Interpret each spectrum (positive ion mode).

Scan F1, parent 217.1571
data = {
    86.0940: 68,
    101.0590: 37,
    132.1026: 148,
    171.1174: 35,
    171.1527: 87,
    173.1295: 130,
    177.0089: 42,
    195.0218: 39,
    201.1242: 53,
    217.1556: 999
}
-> Ion formula C10H21N2O3+; adduct and structure open. A better scan would help confirm this. Elutes at 1.2 min.

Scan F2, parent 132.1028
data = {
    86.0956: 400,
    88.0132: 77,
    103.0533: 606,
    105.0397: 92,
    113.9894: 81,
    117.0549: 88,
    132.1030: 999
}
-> Likely formula C6H13NO2 ([M+H]+, ion C6H14NO2+). Elutes at 1.2 min.

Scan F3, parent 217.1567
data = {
    86.0954: (66, "C5H12N+"),
    118.0913: 32,
    132.1038: (129, "C6H14NO2+"),
    171.1517: (77, "C9H19N2O+"),
    173.1307: (134, "C8H17N2O2+"),
    177.1355: 22,
    199.1460: (23, "C10H19N2O2+"),
    200.0902: 29,
    201.1275: 71,
    217.1570: (999, "C10H21N2O3+ (precursor)")
}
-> Likely formula C10H20N2O3 ([M+H]+, ion C10H21N2O3+). Likely class: Carboxylic acids and derivatives. A better scan would help confirm this. (p = 0.91). Elutes at 1.2 min.

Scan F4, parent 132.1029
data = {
    86.0959: (999, "C5H12N+"),
    103.0538: 309,
    103.9967: 73,
    104.0535: 118,
    115.0431: 83,
    117.0545: 65,
    120.0300: 53,
    132.1029: (454, "C6H14NO2+ (precursor)")
}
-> Tentatively Leucine, CC(C)CC(N)C(=O)O or a related isomer (C6H13NO2, [M+H]+). Likely class: Carboxylic acids and derivatives. (p = 0.59). Elutes at 1.2 min.
Chance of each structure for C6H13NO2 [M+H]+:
0.29 Leucine, CC(C)CC(N)C(=O)O
0.05 Isoleucine, CCC(C)C(N)C(=O)O
0.66 not listed

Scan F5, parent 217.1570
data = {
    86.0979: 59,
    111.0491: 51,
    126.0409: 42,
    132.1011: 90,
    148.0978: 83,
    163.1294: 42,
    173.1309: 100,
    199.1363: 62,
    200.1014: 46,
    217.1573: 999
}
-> Ion formula C10H21N2O3+; adduct and structure open. A better scan would help confirm this. Elutes at 1.2 min.

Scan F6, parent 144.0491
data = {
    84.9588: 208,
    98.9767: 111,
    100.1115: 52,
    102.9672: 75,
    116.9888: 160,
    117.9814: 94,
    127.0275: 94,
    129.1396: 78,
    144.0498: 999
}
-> Unassigned. Elutes at 1.2 min.

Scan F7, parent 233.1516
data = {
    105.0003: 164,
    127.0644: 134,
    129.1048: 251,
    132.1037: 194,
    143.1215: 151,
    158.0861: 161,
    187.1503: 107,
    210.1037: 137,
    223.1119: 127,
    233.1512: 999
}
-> Tentative composition C10H21N2O4+. A better scan would help confirm this. Elutes at 1.2 min.

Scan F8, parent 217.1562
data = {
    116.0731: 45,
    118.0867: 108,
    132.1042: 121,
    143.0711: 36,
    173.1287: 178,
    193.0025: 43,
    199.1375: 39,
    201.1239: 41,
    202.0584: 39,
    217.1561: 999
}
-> Ion formula C10H21N2O3+; adduct and structure open. A better scan would help confirm this. Elutes at 1.2 min.

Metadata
Sample origin: Mus musculus
MS platform: maXis
Run details: genotype: Cd8a knockout; antibiotics: none; treatment: normal chow diet; health: CD8KO; strain: C57Bl/6; time: 6 months; extract: ethanol-water (9:1); method: reverse phase C18, ESI positive, maXis Impact HD; material: feces
Dataset: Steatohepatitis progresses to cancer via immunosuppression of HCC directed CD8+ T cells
